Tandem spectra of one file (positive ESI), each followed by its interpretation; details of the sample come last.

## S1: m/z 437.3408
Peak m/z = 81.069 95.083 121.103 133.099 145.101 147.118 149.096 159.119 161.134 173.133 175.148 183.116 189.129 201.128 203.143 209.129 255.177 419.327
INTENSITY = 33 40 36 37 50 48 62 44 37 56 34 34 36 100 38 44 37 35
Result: Best ion formula, uncertain: C30H45O2+. Confidence 0.56. Retention 392 s.
Fragment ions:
  419.327 C30H43O+ loss of H2O
  255.177 C18H23O+ loss of C12H22O
  203.143 C14H19O+
  201.128 C14H17O+
  189.129 C13H17O+
  183.116 C14H15+
  175.148 C13H19+
  173.133 C13H17+
  161.134 C12H17+
  149.096 C10H13O+
  147.118 C11H15+
  145.101 C11H13+
  121.103 C9H13+
  81.069 C6H9+

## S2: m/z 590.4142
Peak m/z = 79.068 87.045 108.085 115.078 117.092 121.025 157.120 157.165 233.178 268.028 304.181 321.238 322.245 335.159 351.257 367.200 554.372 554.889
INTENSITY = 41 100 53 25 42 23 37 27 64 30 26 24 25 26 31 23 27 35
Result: By mass alone: 87.045 C4H7O2+. Retention 482 s.

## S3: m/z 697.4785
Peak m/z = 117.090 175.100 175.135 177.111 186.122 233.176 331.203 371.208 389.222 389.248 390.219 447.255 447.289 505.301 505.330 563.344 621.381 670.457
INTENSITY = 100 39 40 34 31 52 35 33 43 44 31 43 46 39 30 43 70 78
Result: Not annotated. Retention 516 s.

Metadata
Source: Mus musculus
Instrument: maXis
This injection: time: day of treatment: d5; treatment: drinking water only (control); material: feces; treatment stage: Treatment; method: C18 reverse phase, positive ESI LC-MS/MS
Repository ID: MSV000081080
